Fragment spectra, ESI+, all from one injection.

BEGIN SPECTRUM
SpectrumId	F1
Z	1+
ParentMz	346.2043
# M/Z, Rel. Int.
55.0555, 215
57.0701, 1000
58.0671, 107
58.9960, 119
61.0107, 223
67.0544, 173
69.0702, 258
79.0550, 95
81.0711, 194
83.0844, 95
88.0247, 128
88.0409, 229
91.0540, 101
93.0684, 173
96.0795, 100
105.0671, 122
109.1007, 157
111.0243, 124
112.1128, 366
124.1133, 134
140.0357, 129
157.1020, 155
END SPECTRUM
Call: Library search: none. Candidate ion formulas, none certain: C17H32NO4S+ (78% of fragment height). Low-mass fragments fit 157.1020 C12H13+, 124.1133 C8H14N+, 112.1128 C7H14N+, 91.0540 C7H7+, 83.0844 C6H11+, 81.0711 C6H9+, 79.0550 C6H7+, 69.0702 C5H9+, 67.0544 C5H7+, 57.0701 C4H9+, 55.0555 C4H7+. Observed at 125 s.

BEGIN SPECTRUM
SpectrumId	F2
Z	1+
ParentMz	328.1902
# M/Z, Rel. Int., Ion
71.0500, 32, 
77.0385, 41, C6H5+
79.0549, 74, C6H7+
103.0528, 23, 
105.0705, 1000, C8H9+
106.0734, 113, 
110.0950, 42, C7H12N+
113.0591, 115, C6H9O2+
123.0822, 27, 
194.1148, 68, 
242.1550, 23, 
END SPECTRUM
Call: Best ion formula, uncertain: C20H26NO3+. Confidence 0.61. Observed at 146 s.

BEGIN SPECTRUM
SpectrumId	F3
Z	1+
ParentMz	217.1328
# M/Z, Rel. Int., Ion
55.0539, 43, C4H7+
68.0481, 36, 
70.0636, 36, 
77.0396, 602, C6H5+
79.0549, 1000, C6H7+
80.0590, 126, 
81.0671, 39, 
91.0572, 33, 
103.0555, 282, C8H7+
104.0575, 90, 
105.0720, 826, 
106.0722, 214, 
113.0696, 39, 
120.0837, 72, 
129.0375, 68, 
157.0858, 35, 
157.1070, 33, 
160.1112, 87, C11H14N+ (C2H3NO lost)
174.1268, 86, C12H16N+ (HNCO lost)
185.1022, 32, 
186.1256, 48, 
202.1604, 36, 
END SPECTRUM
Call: C13H17N2O+; most likely C13H16N2O as [M+H]+. No structure assigned. Confidence 0.83. Observed at 112 s.

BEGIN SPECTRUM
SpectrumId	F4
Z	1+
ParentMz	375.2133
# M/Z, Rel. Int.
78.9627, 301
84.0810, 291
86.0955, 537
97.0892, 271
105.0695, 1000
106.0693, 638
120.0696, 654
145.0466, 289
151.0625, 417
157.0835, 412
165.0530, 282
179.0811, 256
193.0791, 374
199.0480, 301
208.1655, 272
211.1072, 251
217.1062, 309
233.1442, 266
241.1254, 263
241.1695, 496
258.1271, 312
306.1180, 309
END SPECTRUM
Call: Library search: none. Formula: undetermined. Low-mass fragments fit 86.0955 C5H12N+, 84.0810 C5H10N+. Commonly read as 86.0955 (leucine or isoleucine immonium), 84.0810 (lysine or pipecolate immonium), though other structures fit. Observed at 129 s.

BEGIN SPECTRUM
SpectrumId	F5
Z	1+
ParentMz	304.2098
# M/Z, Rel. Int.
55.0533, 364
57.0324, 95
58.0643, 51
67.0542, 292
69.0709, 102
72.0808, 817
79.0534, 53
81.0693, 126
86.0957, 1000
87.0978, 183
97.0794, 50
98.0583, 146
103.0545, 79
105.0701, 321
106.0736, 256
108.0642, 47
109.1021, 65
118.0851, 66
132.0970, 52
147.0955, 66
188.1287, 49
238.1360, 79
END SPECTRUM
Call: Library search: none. Candidate ion formulas, none certain: C15H30NO5+ (72% of fragment height). Assuming C15H30NO5+: assigned ions: 188.1287 C9H18NO3+, 118.0851 C5H12NO2+, 109.1021 C8H13+, 108.0642 C3H10NO3+, 105.0701 C8H9+, 103.0545 C8H7+, 86.0957 C5H12N+, 81.0693 C6H9+, 79.0534 C6H7+, 72.0808 C4H10N+, 69.0709 C5H9+, 67.0542 C5H7+, 58.0643 C3H8N+, 57.0324 C3H5O+, 55.0533 C4H7+. Observed at 137 s.

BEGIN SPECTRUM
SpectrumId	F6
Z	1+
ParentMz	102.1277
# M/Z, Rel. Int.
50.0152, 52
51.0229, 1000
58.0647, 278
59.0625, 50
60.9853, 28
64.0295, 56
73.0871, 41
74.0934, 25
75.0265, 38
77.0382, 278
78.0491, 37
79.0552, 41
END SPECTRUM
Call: C6H16N+; most likely C6H15N as [M+H]+. No structure assigned. Observed at 139 s.

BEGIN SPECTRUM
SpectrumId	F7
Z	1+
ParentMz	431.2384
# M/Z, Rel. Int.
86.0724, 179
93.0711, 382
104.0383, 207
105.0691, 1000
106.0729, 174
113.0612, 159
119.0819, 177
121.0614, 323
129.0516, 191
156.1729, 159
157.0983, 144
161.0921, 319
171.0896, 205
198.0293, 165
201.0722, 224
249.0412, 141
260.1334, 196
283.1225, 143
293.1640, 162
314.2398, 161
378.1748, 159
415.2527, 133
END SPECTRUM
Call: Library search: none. Formula: undetermined. Low-mass fragments fit 93.0711 C7H9+. Observed at 137 s.

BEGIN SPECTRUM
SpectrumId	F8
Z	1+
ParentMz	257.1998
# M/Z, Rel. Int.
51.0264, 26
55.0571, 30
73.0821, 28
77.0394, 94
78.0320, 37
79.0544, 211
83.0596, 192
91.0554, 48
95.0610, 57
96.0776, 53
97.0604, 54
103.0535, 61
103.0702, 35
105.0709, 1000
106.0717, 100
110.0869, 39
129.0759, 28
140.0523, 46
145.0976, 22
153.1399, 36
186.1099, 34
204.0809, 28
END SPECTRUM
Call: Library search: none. Candidate ion formulas, none certain: C17H25N2+ (56% of fragment height). Low-mass fragments fit 95.0610 C5H7N2+, 79.0544 C6H7+, 77.0394 C6H5+. Observed at 127 s.

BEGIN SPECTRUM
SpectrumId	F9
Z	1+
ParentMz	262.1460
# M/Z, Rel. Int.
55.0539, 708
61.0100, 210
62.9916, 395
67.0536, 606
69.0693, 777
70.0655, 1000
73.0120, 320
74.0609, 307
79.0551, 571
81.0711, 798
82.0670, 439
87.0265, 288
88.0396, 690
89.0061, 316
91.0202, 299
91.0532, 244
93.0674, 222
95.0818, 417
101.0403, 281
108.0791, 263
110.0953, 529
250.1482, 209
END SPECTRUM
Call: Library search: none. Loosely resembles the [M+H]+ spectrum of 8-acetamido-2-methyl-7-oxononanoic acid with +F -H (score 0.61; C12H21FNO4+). Candidate ion formulas, none certain: C12H24NO3S+ (78% of fragment height). The first would be C12H23NO3S as [M+H]+. Assuming C12H24NO3S+: fragments: 110.0953 C7H12N+, 108.0791 C7H10N+, 91.0532 C7H7+, 91.0202 C3H7OS+, 89.0061 C3H5OS+, 88.0396 C3H6NO2+, 87.0265 C4H7S+, 81.0711 C6H9+, 79.0551 C6H7+, 74.0609 C3H8NO+, 73.0120 C3H5S+, 70.0655 C4H8N+, 69.0693 C5H9+, 67.0536 C5H7+, 61.0100 C2H5S+, 55.0539 C4H7+. Observed at 117 s.

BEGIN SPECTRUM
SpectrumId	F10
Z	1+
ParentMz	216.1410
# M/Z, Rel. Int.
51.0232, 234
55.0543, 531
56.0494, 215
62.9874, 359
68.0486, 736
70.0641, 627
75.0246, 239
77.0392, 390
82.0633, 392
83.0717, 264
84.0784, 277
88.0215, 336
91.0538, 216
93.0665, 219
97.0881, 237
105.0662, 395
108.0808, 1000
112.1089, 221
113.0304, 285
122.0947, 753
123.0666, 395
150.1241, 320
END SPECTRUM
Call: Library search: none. Formula: undetermined. Low-mass fragments fit 70.0641 C4H8N+, 56.0494 C3H6N+, 55.0543 C4H7+. Commonly read as 70.0641 (proline immonium), though other structures fit. Observed at 117 s.

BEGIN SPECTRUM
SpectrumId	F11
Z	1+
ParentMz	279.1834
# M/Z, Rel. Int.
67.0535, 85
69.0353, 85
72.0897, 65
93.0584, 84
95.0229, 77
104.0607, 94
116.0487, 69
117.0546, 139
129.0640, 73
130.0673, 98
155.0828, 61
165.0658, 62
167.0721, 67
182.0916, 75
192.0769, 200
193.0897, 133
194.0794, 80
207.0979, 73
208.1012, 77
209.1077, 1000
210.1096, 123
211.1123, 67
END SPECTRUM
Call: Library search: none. Candidate ion formulas, none certain: C19H23N2+ (45% of fragment height). Observed at 128 s.

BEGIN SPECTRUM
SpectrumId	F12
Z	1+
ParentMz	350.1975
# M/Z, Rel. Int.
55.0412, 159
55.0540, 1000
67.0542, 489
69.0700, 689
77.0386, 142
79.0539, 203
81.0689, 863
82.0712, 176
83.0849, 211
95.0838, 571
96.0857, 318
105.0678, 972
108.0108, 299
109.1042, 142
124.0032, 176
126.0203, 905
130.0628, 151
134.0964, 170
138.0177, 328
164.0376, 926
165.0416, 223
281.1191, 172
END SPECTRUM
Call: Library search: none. Formula: undetermined. Low-mass fragments fit 134.0964 C9H12N+, 83.0849 C6H11+, 77.0386 C6H5+, 69.0700 C5H9+, 67.0542 C5H7+, 55.0540 C4H7+. Observed at 131 s.

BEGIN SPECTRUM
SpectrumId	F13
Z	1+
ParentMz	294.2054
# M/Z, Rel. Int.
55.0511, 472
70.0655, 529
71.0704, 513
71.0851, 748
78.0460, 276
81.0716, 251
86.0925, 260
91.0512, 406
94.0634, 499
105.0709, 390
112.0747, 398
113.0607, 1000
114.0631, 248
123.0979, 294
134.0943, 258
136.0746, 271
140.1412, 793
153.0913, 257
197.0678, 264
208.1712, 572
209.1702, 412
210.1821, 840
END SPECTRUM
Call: Best ion formula, uncertain: C17H28NO3+. Observed at 141 s.

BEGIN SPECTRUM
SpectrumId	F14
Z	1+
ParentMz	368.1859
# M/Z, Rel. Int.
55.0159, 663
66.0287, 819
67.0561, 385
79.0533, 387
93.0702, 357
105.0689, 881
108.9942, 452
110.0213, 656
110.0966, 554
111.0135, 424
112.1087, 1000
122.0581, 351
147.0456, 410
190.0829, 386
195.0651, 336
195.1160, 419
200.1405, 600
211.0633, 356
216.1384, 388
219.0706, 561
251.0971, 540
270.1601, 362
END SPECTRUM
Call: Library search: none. Formula: undetermined. Low-mass fragments fit 110.0966 C7H12N+, 93.0702 C7H9+. Observed at 126 s.

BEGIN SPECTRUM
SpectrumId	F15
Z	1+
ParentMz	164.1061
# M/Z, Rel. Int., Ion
51.0232, 97, C4H3+
53.0377, 93, C4H5+
55.0555, 198, C4H7+
66.0390, 124, 
67.0536, 82, C5H7+ (C5H7NO lost)
77.0397, 1000, C6H5+ (C4H9NO lost)
79.0551, 309, C6H7+ (C4H7NO lost)
80.0537, 133, 
91.0531, 89, C7H7+ (C3H7NO lost)
93.0566, 85, 
93.0676, 88, 
94.0635, 119, 
105.0715, 122, 
106.0670, 223, 
107.0468, 198, 
107.0722, 370, 
120.0825, 138, 
121.0865, 163, 
121.0943, 134, 
130.8947, 89, 
148.0736, 152, 
149.0714, 123, 
END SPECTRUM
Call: C10H14NO+; most likely C10H13NO as [M+H]+. No structure assigned. A better scan would help confirm this. Confidence 0.78. Observed at 132 s.

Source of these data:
Source given for the study: Marine sponges, algae and tunicates
Study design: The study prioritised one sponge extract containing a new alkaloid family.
Extract: n-BuOH partition of EtOH extract
Material: marine sponge n-BuOH extract
Method: UPLC-QTOF MS/MS, Agilent 6545
Title: Marine Specimens Lab
